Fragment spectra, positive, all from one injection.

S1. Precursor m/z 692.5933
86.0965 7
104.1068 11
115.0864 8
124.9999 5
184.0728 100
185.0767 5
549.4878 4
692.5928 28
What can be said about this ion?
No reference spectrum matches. No confident formula. Low-mass fragments fit 115.0864 C5H11N2O+, 104.1068 C5H14NO+, 86.0965 C5H12N+. tR 17.4 min.

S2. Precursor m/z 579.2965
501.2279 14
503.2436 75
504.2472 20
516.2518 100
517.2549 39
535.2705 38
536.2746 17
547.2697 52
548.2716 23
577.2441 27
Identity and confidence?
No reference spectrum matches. No confident formula. Neutral losses: CH4O to 547.2697. tR 17.0 min.

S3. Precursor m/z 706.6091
86.0963 5 C5H12N+
104.1069 10 C5H14NO+
115.0861 10
124.9997 3
168.0779 7 C5H15NO3P+
184.0723 100 C5H15NO4P+
185.0759 5
704.5580 3
706.6084 22 C40H85NO6P+ precursor
What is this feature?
A weak lead: PC O-32:0, C40H84NO6P, [M+H]+. tR 24.7 min.

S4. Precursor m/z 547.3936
105.0693 16 C8H9+
119.0849 22 C9H11+
133.1005 100 C10H13+
143.0847 19 C11H11+
145.1006 34 C11H13+
157.1007 41 C12H13+
159.1160 17 C12H15+
171.1163 31 C13H15+
173.1319 43 C13H17+
199.1472 31 C15H19+
Which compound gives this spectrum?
Tentative composition C40H51O+. Likely class: Prenol lipids. tR 18.4 min.

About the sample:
Source: Stylissa (sponge)
Study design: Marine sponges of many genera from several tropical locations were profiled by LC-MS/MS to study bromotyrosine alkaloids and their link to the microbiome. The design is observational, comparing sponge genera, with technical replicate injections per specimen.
Extract: dichloromethane-methanol (1:1)
Material: frozen sponge tissue
Setting: Guam
Method: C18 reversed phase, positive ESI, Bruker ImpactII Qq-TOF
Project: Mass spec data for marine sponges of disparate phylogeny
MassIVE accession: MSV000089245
